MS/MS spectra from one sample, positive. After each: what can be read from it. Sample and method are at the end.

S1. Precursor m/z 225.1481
++, 5-25%: 71.0495 [C4H7O+ (loss of C9H14O2)],107.0491 [C7H7O+ (loss of C6H14O2)],107.0855 [C8H11+ (loss of C5H10O3)],123.0804 [C8H11O+ (loss of C5H10O2)],133.1012 [C10H13+ (loss of C3H8O3)],171.0805
+++, above 25% of base peak: 95.0491 [C6H7O+ (loss of C7H14O2)],99.0441 [C5H7O2+ (loss of C8H14O)],137.0961 [C9H13O+ (loss of C4H8O2)],149.0962 [C10H13O+ (loss of C3H8O2)],161.0962 [C11H13O+ (loss of C2H8O2)],165.0546,166.1223,179.1066 [C11H15O2+ (loss of C2H6O)],189.0910,207.1024,207.1379 [C13H19O2+ (loss of H2O)],208.1349
ID: Likely formula C13H20O3 ([M+H]+, ion C13H21O3+). (p = 0.89). tR 2.7 min.

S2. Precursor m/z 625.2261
+, below 5%: 147.0436,163.0387,175.0361,183.0652,211.0935,218.0545,249.0721,415.1335,428.1434,438.1505
++, 5-25%: 167.0703 [C9H11O3+],206.0506,249.0407 [C12H9O6+],267.0513 [C12H11O7+],429.1505 [C21H26NaO8+ (loss of C10H12O4)],437.1457 [C21H25O10+ (loss of C10H13NaO2)]
+++, above 25% of base peak: 205.0471 [C9H10NaO4+],625.2252 [C31H38NaO12+ (precursor)]
ID: Tentative composition C31H38NaO12+. (p = 0.67). tR 2.7 min.

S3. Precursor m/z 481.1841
+, below 5%: 161.0597,163.0390,298.1152,421.1644
++, 5-25%: 138.0631,265.0855 [C17H13O3+],285.1115 [C17H17O4+ (loss of C10H12O4)],297.1116 [C18H17O4+ (loss of C9H12O4)]
+++, above 25% of base peak: 137.0597
ID: Likely formula C27H28O8 ([M+H]+, ion C27H29O8+). (p = 0.78). tR 2.6 min.

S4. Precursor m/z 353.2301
+, below 5%: 69.0339 [C4H5O+],81.0336 [C5H5O+],93.0700 [C7H9+],135.0438 [C8H7O2+],135.1168 [C10H15+],140.0679,147.0442 [C9H7O2+],151.0757 [C9H11O2+],153.0912 [C9H13O2+],155.1069 [C9H15O2+ (loss of C11H18O3)],163.1121 [C11H15O+ (loss of C9H18O4)],221.0806,237.1097,289.1066,336.2217
++, 5-25%: 335.1824,335.2190
+++, above 25% of base peak: 353.2307 [C20H33O5+ (precursor)]
ID: Tentative composition C20H33O5+. This scan alone may not settle the call. (p = 0.60). tR 2.9 min.

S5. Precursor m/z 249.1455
+, below 5%: 95.0492 [C6H7O+ (loss of C7H15NaO2)],105.0701 [C8H9+ (loss of C5H13NaO3)],161.0959 [C11H13O+ (loss of C2H9NaO2)],163.1113 [C11H15O+ (loss of C2H7NaO2)],171.0800,171.1164 [C13H15+ (loss of H7NaO3)],175.0754,191.1051 [C10H16NaO2+ (loss of C3H6O)],204.0782,231.1011
++, 5-25%: 105.0336 [C7H5O+ (loss of C6H17NaO2)],131.0856 [C10H11+ (loss of C3H11NaO3)],145.1011 [C11H13+ (loss of C2H9NaO3)],150.0915,159.0807,187.0752,189.0909
+++, above 25% of base peak: 249.1461 [C13H22NaO3+ (precursor)]
ID: Likely formula C13H22O3 ([M+Na]+, ion C13H22NaO3+). (p = 0.82). tR 2.9 min.

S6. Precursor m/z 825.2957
+, below 5%: 151.0384,177.0545,181.0499,191.0701,209.0807 [C11H13O4+],232.0701,271.0966 [C16H15O4+]
++, 5-25%: 137.0597,147.0440 [C9H7O2+],167.0702 [C9H11O3+],206.0515,218.0547,219.0625 [C10H12NaO4+],415.1381,429.1511,448.1665
+++, above 25% of base peak: 205.0471 [C9H10NaO4+],447.1618
ID: Tentative composition C40H50NaO17+. (p = 0.51). tR 2.9 min.

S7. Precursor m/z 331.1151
++, 5-25%: 93.0699 [C7H9+],95.0855 [C7H11+],107.0491 [C7H7O+],107.0855 [C8H11+],109.0647 [C7H9O+],127.0752 [C7H11O2+],143.1066 [C8H15O2+ (loss of C8H5NaO4)],151.0395 [C8H7O3+ (loss of C8H13NaO3)],155.1067 [C9H15O2+ (loss of C7H5NaO4)],167.0705 [C9H11O3+ (loss of C7H9NaO3)],175.1114 [C12H15O+ (loss of C4H5NaO5)],211.0752 [C14H11O2+ (loss of C2H9NaO4)],261.1844,279.1950,299.0905 [C15H16NaO5+ (loss of CH4O)]
+++, above 25% of base peak: 121.0648 [C8H9O+],137.0598,331.1172 [C16H20NaO6+ (precursor)]
ID: Tentative composition C16H20NaO6+. (p = 0.83). tR 2.9 min.

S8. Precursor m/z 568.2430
++, 5-25%: 85.0285 [C4H5O2+],147.0441 [C9H7O2+],161.0601 [C10H9O2+],209.0444 [C10H9O5+],265.1077 [C14H17O5+],371.1496 [C21H23O6+ (loss of C6H15NO6)]
+++, above 25% of base peak: 131.0492 [C9H7O+],137.0597,163.0755 [C10H11O2+],167.0703 [C9H11O3+],173.0597 [C11H9O2+],175.0754 [C11H11O2+],177.0543 [C10H9O3+],187.0754 [C12H11O2+],205.0474,205.0859 [C12H13O3+],217.0863 [C13H13O3+],235.0966 [C13H15O4+]
ID: [M+NH4]+ of C27H34O12; a weak lead is Isoeucommin A, COc1cc(C2OCC3C(c4cc(OC)c(O)c(OC)c4)OCC23)ccc1OC1OC(CO)C(O)C(O)C1O or something close to it. (p = 0.52). tR 2.7 min.
Chance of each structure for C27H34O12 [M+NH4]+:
Isoeucommin A, COc1cc(C2OCC3C(c4cc(OC)c(O)c(OC)c4)OCC23)ccc1OC1OC(CO)C(O)C(O)C1O, p=25%
Eucommin A, COc1cc(C2OCC3C(c4cc(OC)c(OC5OC(CO)C(O)C(O)C5O)c(OC)c4)OCC23)ccc1O, p=11%
something else, p=64%

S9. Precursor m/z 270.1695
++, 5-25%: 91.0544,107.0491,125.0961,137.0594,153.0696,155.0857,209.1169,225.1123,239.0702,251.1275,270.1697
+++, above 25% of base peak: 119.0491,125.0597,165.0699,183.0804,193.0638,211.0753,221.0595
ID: Composition C14H24NO4+; not identified further. This scan alone may not settle the call. tR 2.7 min.

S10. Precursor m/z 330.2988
+, below 5%: 81.0701 [C6H9+],93.0698 [C7H9+],95.0857 [C7H11+],105.0336,107.0492 [C7H7O+],107.0854 [C8H11+],109.1012 [C8H13+],147.0805,177.0546,183.0802,195.0290,211.0755,267.1766,277.1809,285.1848
++, 5-25%: 137.0595,312.2888 [C19H38NO2+ (loss of H2O)]
+++, above 25% of base peak: 330.3000 [C19H40NO3+ (precursor)]
ID: Tentative composition C19H40NO3+. The call may need more than this one scan. (p = 0.58). tR 3.0 min.

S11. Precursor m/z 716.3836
++, 5-25%: 69.0338 [C4H5O+],75.0444 [C3H7O2+],97.0284 [C5H5O2+],107.0493 [C7H7O+],111.0441 [C6H7O2+],145.0498 [C6H9O4+],312.2317 [C21H30NO+],330.2424 [C21H32NO2+],366.2625 [C21H36NO4+],390.2651 [C23H36NO4+],409.2790
+++, above 25% of base peak: 85.0285 [C4H5O2+],127.0389 [C6H7O3+],129.0546 [C6H9O3+],171.0652 [C8H11O4+],189.0758 [C8H13O5+],205.0472,408.2742 [C23H38NO5+]
ID: Tentative composition C35H58NO14+. (p = 0.58). tR 2.6 min.

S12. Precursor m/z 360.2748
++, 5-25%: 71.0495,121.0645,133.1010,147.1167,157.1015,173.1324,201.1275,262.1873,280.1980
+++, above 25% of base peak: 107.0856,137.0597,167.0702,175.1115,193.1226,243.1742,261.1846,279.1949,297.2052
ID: Candidate ion formulas, none certain: C19H38NO5+ (88% of fragment height). Under C19H38NO5+: main product ions: 297.2052 C17H29O4+, 279.1949 C17H27O3+, 261.1846 C17H25O2+, 243.1742 C17H23O+, 193.1226 C12H17O2+, 175.1115 C12H15O+, 173.1324 C13H17+, 167.0702 C9H11O3+, 157.1015 C12H13+, 147.1167 C11H15+, 133.1010 C10H13+, 121.0645 C8H9O+, 107.0856 C8H11+, 71.0495 C4H7O+. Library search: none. tR 2.9 min.

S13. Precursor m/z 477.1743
+, below 5%: 69.0338 [C4H5O+],85.0285 [C4H5O2+],87.0441 [C4H7O2+],127.0390 [C6H7O3+],131.0491 [C9H7O+],137.0594,147.0441 [C9H7O2+],149.0961 [C10H13O+],161.0592 [C10H9O2+],163.0753 [C10H11O2+],177.0542 [C10H9O3+],179.0701 [C10H11O3+],315.0861
++, 5-25%: 97.0284 [C5H5O2+],115.0390 [C5H7O3+],133.0495 [C5H9O4+],167.1068 [C10H15O2+]
+++, above 25% of base peak: 477.1733 [C22H30NaO10+ (precursor)]
ID: Likely formula C22H30O10 ([M+Na]+, ion C22H30NaO10+). This ion alone may not settle the call. (p = 0.89). tR 3.0 min.

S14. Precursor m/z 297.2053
++, 5-25%: 93.0699 [C7H9+],159.1168 [C12H15+ (loss of C5H14O4)],181.1222 [C11H17O2+ (loss of C6H12O2)]
+++, above 25% of base peak: 71.0494 [C4H7O+],125.0597 [C7H9O2+ (loss of C10H20O2)],133.1011 [C10H13+ (loss of C7H16O4)],147.1168 [C11H15+ (loss of C6H14O4)],153.1275 [C10H17O+ (loss of C7H12O3)],157.1012 [C12H13+ (loss of C5H16O4)],173.1324,175.1117,193.1222 [C12H17O2+ (loss of C5H12O2)],201.1274 [C14H17O+ (loss of C3H12O3)],201.1637 [C15H21+ (loss of C2H8O4)],243.1742 [C17H23O+ (loss of 3 H2O)],261.1845 [C17H25O2+ (loss of 2 H2O)],279.1949 [C17H27O3+ (loss of H2O)],297.2055 [C17H29O4+ (precursor)]
ID: Likely formula C17H28O4 ([M+H]+, ion C17H29O4+). (p = 0.74). tR 2.9 min.
Chance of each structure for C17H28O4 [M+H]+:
Albocycline K3, CC1=CC=CC(C)(O)CCC(=O)OC(C)C(C)CCC1O, p=11%
2,3-dihydrocineromycin B, CC1=CCCC(C)C(C)OC(=O)CCC(C)(O)C=CC1O, p=7%
something else, p=82%

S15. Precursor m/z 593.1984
+, below 5%: 85.0287 [C4H5O2+],123.0439 [C7H7O2+],165.0549 [C9H9O3+],176.0398,177.0546 [C10H9O3+],233.1173 [C14H17O3+],243.0630 [C12H12NaO4+]
++, 5-25%: 107.0491 [C7H7O+],137.0598,140.0683,147.0436 [C9H7O2+],167.0701 [C9H11O3+],181.0492 [C9H9O4+],205.0477 [C9H10NaO4+],385.1249 [C19H22NaO7+],399.1419
+++, above 25% of base peak: 175.0366 [C8H8NaO3+],593.1994 [C30H34NaO11+ (precursor)]
ID: Tentative composition C30H34NaO11+. (p = 0.59). tR 2.8 min.

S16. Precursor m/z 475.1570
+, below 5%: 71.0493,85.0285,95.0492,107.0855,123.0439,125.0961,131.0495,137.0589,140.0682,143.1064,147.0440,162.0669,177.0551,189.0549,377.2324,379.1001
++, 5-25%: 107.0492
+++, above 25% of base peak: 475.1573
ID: Small ions: 107.0855 C8H11+, 85.0285 C4H5O2+, 71.0493 C4H7O+. Candidate ion formulas, none certain: C24H27O10+ (91% of fragment height); C19H27N2O12+ (91% of fragment height); C22H28NaO10+ (91% of fragment height). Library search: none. tR 2.8 min.

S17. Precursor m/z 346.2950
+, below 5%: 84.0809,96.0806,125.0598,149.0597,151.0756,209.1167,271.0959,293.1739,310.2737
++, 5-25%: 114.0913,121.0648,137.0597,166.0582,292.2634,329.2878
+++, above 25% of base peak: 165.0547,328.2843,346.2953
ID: Likely formula C19H39NO4 ([M+H]+, ion C19H40NO4+). tR 2.7 min.

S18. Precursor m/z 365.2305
+, below 5%: 71.0495 [C4H7O+],81.0699 [C6H9+],93.0696 [C7H9+],99.0803 [C6H11O+],107.0857 [C8H11+],109.1013 [C8H13+],125.0958 [C8H13O+],127.0387 [C6H7O3+],137.0591,161.0601 [C10H9O2+],167.0704 [C9H11O3+ (loss of C12H22O2)],168.0737,191.0698 [C11H11O3+ (loss of C10H22O2)],240.1593,283.1684 [C19H23O2+ (loss of C2H10O3)],289.1417,347.1845
+++, above 25% of base peak: 365.2303 [C21H33O5+ (precursor)]
ID: Tentative composition C21H33O5+. This ion alone may not settle the call. (p = 0.63). tR 3.0 min.

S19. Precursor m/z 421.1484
+, below 5%: 107.0492 [C7H7O+],121.0649 [C8H9O+],151.0750 [C9H11O2+],153.0549 [C8H9O3+],177.0545 [C10H9O3+],183.0645 [C9H11O4+],191.0701 [C11H11O3+],219.0648 [C12H11O4+],272.1849,307.1147
++, 5-25%: 137.0597,161.0962 [C11H13O+],167.0706 [C9H11O3+],181.0495 [C9H9O4+],207.1017 [C12H15O3+],225.1123 [C12H17O4+ (loss of C9H8O5)],286.1197 [C17H18O4+•]
+++, above 25% of base peak: 421.1468 [C21H25O9+ (precursor)]
ID: Tentative composition C21H25O9+. (p = 0.82). tR 2.6 min.

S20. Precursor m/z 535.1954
++, 5-25%: 147.0439 [C9H7O2+],151.0753 [C9H11O2+],153.0542 [C8H9O3+],167.0707 [C9H11O3+],179.0705 [C10H11O3+],185.0602 [C12H9O2+],189.0904 [C12H13O2+],215.0704 [C13H11O3+],297.1111 [C18H17O4+],325.1057 [C19H17O5+],381.1329 [C22H21O6+ (loss of C8H10O3)]
+++, above 25% of base peak: 137.0597,161.0600 [C10H9O2+],175.0751 [C11H11O2+],177.0543 [C10H9O3+],203.0702 [C12H11O3+],205.0473,233.0804 [C13H13O4+]
ID: Tentative composition C30H31O9+. (p = 0.81). tR 2.8 min.
Chance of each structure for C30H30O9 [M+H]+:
COc1cc(C2Oc3c(OC)cc(C4Oc5c(OC)cc(C=CC=O)cc5C4CO)cc3C2CO)ccc1O, p=20%
something else, p=80%

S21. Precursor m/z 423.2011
+, below 5%: 105.0699,133.0647,137.0597,145.0648,151.0754,179.0701,187.0753,194.0892,201.0909,233.1172
++, 5-25%: 107.0491 [C7H7O+],131.0491 [C9H7O+],161.0598 [C10H9O2+],163.0754 [C10H11O2+],168.0736,181.0858 [C10H13O3+],193.0858 [C11H13O3+]
+++, above 25% of base peak: 167.0703 [C9H11O3+]
ID: Tentatively 5,5'-Dimethoxysecoisolariciresinol, COc1cc(CC(CO)C(CO)Cc2cc(OC)c(O)c(OC)c2)cc(OC)c1O (C22H30O8, [M+H]+). Likely class: Dibenzylbutane lignans. (p = 0.56). tR 2.6 min.
Chance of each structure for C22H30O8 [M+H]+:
5,5'-Dimethoxysecoisolariciresinol, COc1cc(CC(CO)C(CO)Cc2cc(OC)c(O)c(OC)c2)cc(OC)c1O, p=56%
COc1cc(CC(O)C(O)CC(O)CCc2cc(OC)c(O)c(OC)c2)ccc1O, p=4%
something else, p=40%

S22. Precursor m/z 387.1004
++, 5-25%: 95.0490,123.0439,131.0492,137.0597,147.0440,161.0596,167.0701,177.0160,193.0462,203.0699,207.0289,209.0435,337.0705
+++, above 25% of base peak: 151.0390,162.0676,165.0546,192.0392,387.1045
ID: Candidate ion formulas, none certain: C13H20N2NaO10+ (92% of fragment height). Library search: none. tR 2.7 min.

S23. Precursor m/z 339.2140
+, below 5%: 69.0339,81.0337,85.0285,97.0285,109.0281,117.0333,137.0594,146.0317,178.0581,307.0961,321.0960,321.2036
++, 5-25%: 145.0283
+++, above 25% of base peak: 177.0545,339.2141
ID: Candidate ion formulas, none certain: C17H32NaO5+ (80% of fragment height). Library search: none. tR 2.8 min.

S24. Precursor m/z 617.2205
++, 5-25%: 137.0598,140.0680,177.0546 [C10H9O3+],179.0706 [C10H11O3+],253.0860 [C16H13O3+],301.1058 [C17H17O5+],313.1057 [C18H17O5+],327.1200,342.1050,343.1174 [C19H19O6+],355.1182 [C20H19O6+],374.1301
+++, above 25% of base peak: 151.0389 [C8H7O3+],153.0546 [C8H9O3+],167.0703 [C9H11O3+],271.0961 [C16H15O4+],341.1017 [C19H17O6+],373.1284 [C20H21O7+]
ID: Likely formula C31H36O13 ([M+H]+, ion C31H37O13+). (p = 0.86). tR 2.8 min.

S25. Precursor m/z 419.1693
++, 5-25%: 107.0490 [C7H7O+],147.0440 [C9H7O2+],159.0806 [C11H11O+],161.0597 [C10H9O2+],168.0735,187.0754 [C12H11O2+],247.0964 [C14H15O4+ (loss of C8H12O4)],316.0908,351.1231 [C21H19O5+ (loss of CH8O3)],383.1488 [C22H23O6+ (loss of 2 H2O)],401.1607 [C22H25O7+ (loss of H2O)]
+++, above 25% of base peak: 167.0702 [C9H11O3+],173.0596 [C11H9O2+],205.0859 [C12H13O3+],217.0860 [C13H13O3+],315.0855 [C17H15O6+ (loss of C5H12O2)],330.1094 [C18H18O6+•],331.1130
ID: [M+H]+ of C22H26O8; probably syringaresinol, COc1cc(C2OCC3C(c4cc(OC)c(O)c(OC)c4)OCC23)cc(OC)c1O or a near isomer. (p = 0.78). tR 2.7 min.
Chance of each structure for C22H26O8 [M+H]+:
syringaresinol, COc1cc(C2OCC3C(c4cc(OC)c(O)c(OC)c4)OCC23)cc(OC)c1O, p=34%
something else, p=66%

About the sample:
Organism: Mus musculus
Acquired on: Q Exactive
Study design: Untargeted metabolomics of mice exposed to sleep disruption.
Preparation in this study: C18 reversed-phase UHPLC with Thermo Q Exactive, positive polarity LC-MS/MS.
Method: C18 reversed-phase UHPLC, positive mode, Q Exactive
Strain: C57BL/6N
Treatment: sleep disruption (group not specified)
Project: ONR MouseStudy
Tags: Sleep disruption
